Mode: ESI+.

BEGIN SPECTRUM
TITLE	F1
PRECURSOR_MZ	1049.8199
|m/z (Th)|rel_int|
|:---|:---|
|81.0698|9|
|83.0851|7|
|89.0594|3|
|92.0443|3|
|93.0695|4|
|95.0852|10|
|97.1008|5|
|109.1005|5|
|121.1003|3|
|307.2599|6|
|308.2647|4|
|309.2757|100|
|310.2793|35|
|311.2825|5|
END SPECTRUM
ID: C58H114NO14+; most likely C58H110O14 as [M+NH4]+. No structure assigned. What was isolated is the M+1 isotope of that ion. Estimated probability 0.82. Retention 1256 s.

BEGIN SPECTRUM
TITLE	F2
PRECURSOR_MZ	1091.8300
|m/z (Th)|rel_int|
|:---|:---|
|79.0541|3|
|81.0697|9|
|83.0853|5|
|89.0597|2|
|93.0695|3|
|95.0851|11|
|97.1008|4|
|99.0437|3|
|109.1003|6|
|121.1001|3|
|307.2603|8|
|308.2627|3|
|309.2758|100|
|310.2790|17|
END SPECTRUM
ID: Low-mass fragments fit 109.1003 C8H13+, 95.0851 C7H11+, 83.0853 C6H11+, 81.0697 C6H9+. Retention 1256 s.

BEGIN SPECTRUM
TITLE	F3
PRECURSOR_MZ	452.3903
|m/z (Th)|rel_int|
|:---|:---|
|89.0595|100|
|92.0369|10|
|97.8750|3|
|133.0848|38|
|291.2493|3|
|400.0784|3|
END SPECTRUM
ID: Ion formula probably C24H54NO6+. Estimated probability 0.51. Retention 1257 s.
Chance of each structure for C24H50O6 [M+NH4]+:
  CCCCCCCCCCCCCCOCCOCCOCCOCCOCCO: 0.14
  other: 0.86

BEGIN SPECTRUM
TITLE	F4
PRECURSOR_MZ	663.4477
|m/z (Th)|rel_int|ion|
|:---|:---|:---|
|57.0701|8|C4H9+|
|73.0286|7||
|92.0444|30||
|105.0784|6||
|234.2718|7||
|343.9788|7||
|383.1382|43|C22H24O4P+|
|384.1411|9||
|439.1991|100|C26H32O4P+|
|440.2036|15||
|495.2607|96|C30H40O4P+|
|496.2626|15||
|536.6787|8||
|568.9208|7||
END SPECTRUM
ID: Likely Tris(2,4-di-tert-butylphenyl)phosphate, CC(C)(C)c1ccc(OP(=O)(Oc2ccc(C(C)(C)C)cc2C(C)(C)C)Oc2ccc(C(C)(C)C)cc2C(C)(C)C)c(C(C)(C)C)c1 or a close isomer (C42H63O4P, [M+H]+). Likely class: Organic phosphoric acids and derivatives. Estimated probability 0.75. Retention 1261 s.
Chance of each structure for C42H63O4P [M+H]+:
  Tris(2,4-di-tert-butylphenyl)phosphate, CC(C)(C)c1ccc(OP(=O)(Oc2ccc(C(C)(C)C)cc2C(C)(C)C)Oc2ccc(C(C)(C)C)cc2C(C)(C)C)c(C(C)(C)C)c1: 0.40
  tris(3,5-ditert-butylphenyl) phosphate, CC(C)(C)c1cc(OP(=O)(Oc2cc(C(C)(C)C)cc(C(C)(C)C)c2)Oc2cc(C(C)(C)C)cc(C(C)(C)C)c2)cc(C(C)(C)C)c1: 0.03
  other: 0.57

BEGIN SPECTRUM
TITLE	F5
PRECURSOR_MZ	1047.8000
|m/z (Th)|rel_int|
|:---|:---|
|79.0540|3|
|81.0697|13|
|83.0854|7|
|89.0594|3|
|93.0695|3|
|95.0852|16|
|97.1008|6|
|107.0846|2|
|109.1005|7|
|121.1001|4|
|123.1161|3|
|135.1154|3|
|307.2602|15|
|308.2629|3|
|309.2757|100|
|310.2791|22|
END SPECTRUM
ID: Low-mass fragments fit 109.1005 C8H13+, 97.1008 C7H13+, 95.0852 C7H11+, 83.0854 C6H11+, 81.0697 C6H9+. Retention 1265 s.

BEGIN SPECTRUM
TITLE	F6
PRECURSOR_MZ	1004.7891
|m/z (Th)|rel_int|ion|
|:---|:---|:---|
|81.0698|12|C6H9+|
|83.0853|7|C6H11+|
|95.0852|11|C7H11+|
|97.1008|4|C7H13+|
|107.0850|3||
|109.1006|4|C8H13+|
|307.2601|12|C20H35O2+|
|308.2643|3||
|309.2757|100|C20H37O2+|
|310.2792|22||
END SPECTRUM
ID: C56H110NO13+; most likely C56H106O13 as [M+NH4]+. No structure assigned. Estimated probability 0.76. Retention 1266 s.
Chance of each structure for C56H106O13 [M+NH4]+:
  CCCCCCCCC=CCCCCCCCC(=O)OCCOCCOCCOCCOCCOCCOCCOCCOCCOCCOC(=O)CCCCCCCC=CCCCCCCCC (in silico): 0.14
  other: 0.86

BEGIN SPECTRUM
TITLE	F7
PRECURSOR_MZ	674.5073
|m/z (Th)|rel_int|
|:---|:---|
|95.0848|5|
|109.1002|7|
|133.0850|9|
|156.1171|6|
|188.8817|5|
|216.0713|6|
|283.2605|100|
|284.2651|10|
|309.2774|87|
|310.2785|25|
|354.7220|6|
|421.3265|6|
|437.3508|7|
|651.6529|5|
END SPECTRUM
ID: Low-mass fragments fit 133.0850 C6H13O3+, 109.1002 C8H13+, 95.0848 C7H11+. Retention 1267 s.

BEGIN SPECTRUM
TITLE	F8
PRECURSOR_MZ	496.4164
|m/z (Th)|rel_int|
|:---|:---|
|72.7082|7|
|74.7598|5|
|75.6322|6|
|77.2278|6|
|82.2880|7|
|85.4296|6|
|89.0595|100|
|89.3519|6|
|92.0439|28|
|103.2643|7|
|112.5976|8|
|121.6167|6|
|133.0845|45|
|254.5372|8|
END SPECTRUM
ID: Ion formula probably C26H58NO7+. Estimated probability 0.77. Retention 1267 s.
Chance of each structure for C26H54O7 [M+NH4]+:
  3,6,9,12,15,18-Hexaoxadotriacontan-1-ol, CCCCCCCCCCCCCCOCCOCCOCCOCCOCCOCCO: 0.28
  CCCCCCCCOCCOCCOCCOCCOCCOCCOCCCCCC: 0.04
  CCCCCCCOCCOCCOCCOCCOCCOCCOCCCCCCC: 0.04
  other: 0.64

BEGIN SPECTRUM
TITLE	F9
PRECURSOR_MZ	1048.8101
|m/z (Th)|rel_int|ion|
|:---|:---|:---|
|81.0697|14|C6H9+|
|83.0853|8|C6H11+|
|89.0593|4||
|92.0368|2||
|93.0695|3||
|95.0852|14|C7H11+|
|97.1009|4|C7H13+|
|109.1007|6|C8H13+|
|121.1003|5|C9H13+|
|123.1159|3||
|307.2601|12|C20H35O2+|
|308.2617|3||
|309.2756|100|C20H37O2+|
|310.2787|26||
|311.2835|3||
END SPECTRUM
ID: C58H114NO14+; most likely C58H110O14 as [M+NH4]+. No structure assigned. Estimated probability 0.88. Retention 1268 s.
Chance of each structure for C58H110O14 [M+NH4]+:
  CCCCCCCCC=CCCCCCCCC(=O)OCCOCCOCCOCCOCCOCCOCCOCCOCCOCCOCCOC(=O)CCCCCCCC=CCCCCCCCC (in silico): 0.20
  other: 0.80

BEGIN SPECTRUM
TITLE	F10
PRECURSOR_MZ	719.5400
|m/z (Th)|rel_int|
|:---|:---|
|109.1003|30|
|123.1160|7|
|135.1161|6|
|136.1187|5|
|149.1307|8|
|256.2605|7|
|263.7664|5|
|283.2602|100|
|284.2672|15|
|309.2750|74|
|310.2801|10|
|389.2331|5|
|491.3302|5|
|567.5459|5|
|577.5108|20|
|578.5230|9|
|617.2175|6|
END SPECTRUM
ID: Low-mass fragments fit 149.1307 C11H17+, 135.1161 C10H15+, 123.1160 C9H15+, 109.1003 C8H13+. Retention 1268 s.

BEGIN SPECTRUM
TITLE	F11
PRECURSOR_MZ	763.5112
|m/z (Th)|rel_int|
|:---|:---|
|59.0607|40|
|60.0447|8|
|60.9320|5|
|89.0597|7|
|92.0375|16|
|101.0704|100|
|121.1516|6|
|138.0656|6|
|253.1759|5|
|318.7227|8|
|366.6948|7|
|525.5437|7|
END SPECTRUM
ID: Low-mass fragments fit 101.0704 C4H9N2O+, 89.0597 C4H9O2+, 60.0447 C2H6NO+, 59.0607 C2H7N2+. Retention 1270 s.

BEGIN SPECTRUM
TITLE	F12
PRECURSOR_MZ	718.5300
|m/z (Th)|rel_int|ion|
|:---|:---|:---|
|107.0845|5|C8H11+|
|109.1004|30|C8H13+|
|111.1159|8|C8H15+|
|121.1001|6|C9H13+|
|123.1161|23|C9H15+|
|133.0844|9||
|135.1155|11|C10H15+|
|149.1310|7|C11H17+|
|151.1463|5|C11H19+|
|184.0720|7|C5H15NO4P+|
|256.2601|9||
|272.6978|6||
|283.2604|100|C18H35O2+|
|284.2639|11||
|308.2920|5|C20H38NO+|
|309.2750|79||
|310.2789|25||
|406.9072|6||
|577.5162|47|C37H69O4+|
|578.5129|27|C36H68NO4+|
END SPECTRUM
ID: Ion formula probably C39H77NO8P+. Estimated probability 0.54. Retention 1272 s.

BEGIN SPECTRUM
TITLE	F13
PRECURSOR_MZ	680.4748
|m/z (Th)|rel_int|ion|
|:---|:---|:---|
|57.0703|5|C4H9+|
|92.0443|13||
|128.9443|3||
|383.1372|14|C22H24O4P+|
|384.1388|4||
|419.7669|3||
|439.1992|49|C26H32O4P+|
|440.2022|16||
|441.2017|4||
|495.2607|100|C30H40O4P+|
|496.2659|34||
|497.2663|5||
|532.1406|3||
|551.3225|15|C34H48O4P+|
END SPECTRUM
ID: Tentatively Tris(2,4-di-tert-butylphenyl)phosphate, CC(C)(C)c1ccc(OP(=O)(Oc2ccc(C(C)(C)C)cc2C(C)(C)C)Oc2ccc(C(C)(C)C)cc2C(C)(C)C)c(C(C)(C)C)c1 or a related isomer (C42H63O4P, [M+NH4]+). Estimated probability 0.61. Retention 1273 s.
Chance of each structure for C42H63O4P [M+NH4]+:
  Tris(2,4-di-tert-butylphenyl)phosphate, CC(C)(C)c1ccc(OP(=O)(Oc2ccc(C(C)(C)C)cc2C(C)(C)C)Oc2ccc(C(C)(C)C)cc2C(C)(C)C)c(C(C)(C)C)c1: 0.47
  tris(3,5-ditert-butylphenyl) phosphate, CC(C)(C)c1cc(OP(=O)(Oc2cc(C(C)(C)C)cc(C(C)(C)C)c2)Oc2cc(C(C)(C)C)cc(C(C)(C)C)c2)cc(C(C)(C)C)c1: 0.03
  other: 0.50

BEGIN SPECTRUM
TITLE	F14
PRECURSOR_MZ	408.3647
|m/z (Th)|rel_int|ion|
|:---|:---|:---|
|57.0702|3||
|83.0863|3||
|89.0595|100||
|90.0630|5||
|92.0376|4||
|101.0593|4|C5H9O2+|
|107.0698|5|C4H11O3+|
|125.1192|4||
|133.0851|34||
|151.0953|5|C6H15O4+|
|195.1207|13|C8H19O5+|
END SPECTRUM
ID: Tentatively 2-[2-[2-(2-tetradecoxyethoxy)ethoxy]ethoxy]ethanol, CCCCCCCCCCCCCCOCCOCCOCCOCCO or a related isomer (C22H46O5, [M+NH4]+). Likely class: Organooxygen compounds. Estimated probability 0.51. Retention 1276 s.
Chance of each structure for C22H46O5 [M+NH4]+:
  2-[2-[2-(2-tetradecoxyethoxy)ethoxy]ethoxy]ethanol, CCCCCCCCCCCCCCOCCOCCOCCOCCO: 0.38
  other: 0.62

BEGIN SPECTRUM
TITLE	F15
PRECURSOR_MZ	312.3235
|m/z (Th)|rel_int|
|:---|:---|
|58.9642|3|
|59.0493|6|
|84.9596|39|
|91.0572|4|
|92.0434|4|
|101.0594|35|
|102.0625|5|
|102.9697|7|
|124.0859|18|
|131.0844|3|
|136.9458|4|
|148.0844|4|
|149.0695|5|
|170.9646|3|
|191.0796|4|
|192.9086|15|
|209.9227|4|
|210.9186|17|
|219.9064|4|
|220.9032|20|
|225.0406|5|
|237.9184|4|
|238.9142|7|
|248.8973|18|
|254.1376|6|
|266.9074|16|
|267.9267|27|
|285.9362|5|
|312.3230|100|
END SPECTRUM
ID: Low-mass fragments fit 101.0594 C5H9O2+, 59.0493 C3H7O+. Retention 1316 s.

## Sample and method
Source: Theonella swinhoei
Mass spectrometer: Q Exactive
This injection: strain: yellow chemotype
Project: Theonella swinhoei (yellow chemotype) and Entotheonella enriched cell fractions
